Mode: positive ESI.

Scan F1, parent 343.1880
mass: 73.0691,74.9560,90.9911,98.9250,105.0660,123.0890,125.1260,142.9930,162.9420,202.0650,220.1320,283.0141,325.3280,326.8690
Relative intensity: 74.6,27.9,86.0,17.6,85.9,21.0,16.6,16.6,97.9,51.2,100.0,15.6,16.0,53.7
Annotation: No confident formula. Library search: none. Eluted at 2.8 min.

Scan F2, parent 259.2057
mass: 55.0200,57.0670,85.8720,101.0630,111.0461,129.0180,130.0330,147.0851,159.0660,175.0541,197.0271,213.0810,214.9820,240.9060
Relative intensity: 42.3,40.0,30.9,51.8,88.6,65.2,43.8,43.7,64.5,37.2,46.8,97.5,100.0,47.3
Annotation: Tentative composition C18H27O+. Much of the strong signal is not assigned to this ion. Eluted at 2.8 min.

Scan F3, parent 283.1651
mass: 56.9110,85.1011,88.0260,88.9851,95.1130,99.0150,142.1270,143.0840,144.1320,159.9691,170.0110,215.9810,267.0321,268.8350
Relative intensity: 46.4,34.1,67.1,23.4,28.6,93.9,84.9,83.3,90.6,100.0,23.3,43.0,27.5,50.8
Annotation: Tentative composition C14H23N2O4+. A better scan would help confirm this. Much of the strong signal is not assigned to this ion. Eluted at 2.8 min.

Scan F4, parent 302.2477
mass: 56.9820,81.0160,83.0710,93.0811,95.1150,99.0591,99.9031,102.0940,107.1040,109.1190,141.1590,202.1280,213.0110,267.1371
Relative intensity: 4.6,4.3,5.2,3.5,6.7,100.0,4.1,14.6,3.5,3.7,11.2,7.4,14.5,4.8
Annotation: Tentative composition C20H32NO+. Much of the strong signal is not assigned to this ion. Eluted at 2.9 min.

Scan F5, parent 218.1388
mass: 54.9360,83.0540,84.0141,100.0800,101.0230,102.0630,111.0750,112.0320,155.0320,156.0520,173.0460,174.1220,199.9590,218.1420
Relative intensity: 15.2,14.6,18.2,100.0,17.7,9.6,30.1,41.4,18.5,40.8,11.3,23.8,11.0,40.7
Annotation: Tentative composition C10H20NO4+. Much of the strong signal is not assigned to this ion. Eluted at 2.9 min.

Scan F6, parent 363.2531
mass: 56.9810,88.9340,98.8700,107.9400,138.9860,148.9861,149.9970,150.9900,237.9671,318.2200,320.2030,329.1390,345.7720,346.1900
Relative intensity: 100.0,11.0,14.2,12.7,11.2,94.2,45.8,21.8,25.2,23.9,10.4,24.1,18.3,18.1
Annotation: Tentative composition C22H35O4+. A better scan would help confirm this. Much of the strong signal is not assigned to this ion. Eluted at 2.9 min.

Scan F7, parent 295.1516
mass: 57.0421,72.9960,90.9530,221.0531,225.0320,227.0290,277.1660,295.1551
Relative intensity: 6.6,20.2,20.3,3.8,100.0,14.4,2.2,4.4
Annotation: Tentative composition C14H24NaO5+. This ion alone may not settle the call. Much of the strong signal is not assigned to this ion. Eluted at 2.9 min.

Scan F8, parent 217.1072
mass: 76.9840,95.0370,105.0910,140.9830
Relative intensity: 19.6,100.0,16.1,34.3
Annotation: Tentative composition C10H17O5+. This ion alone may not settle the call. Much of the strong signal is not assigned to this ion. Eluted at 2.9 min.

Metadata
Sample origin: Homo sapiens
Instrument: Orbitrap Eclipse
Material: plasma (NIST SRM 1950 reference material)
Method: MS/MS in quadrupole linear ion trap
Title: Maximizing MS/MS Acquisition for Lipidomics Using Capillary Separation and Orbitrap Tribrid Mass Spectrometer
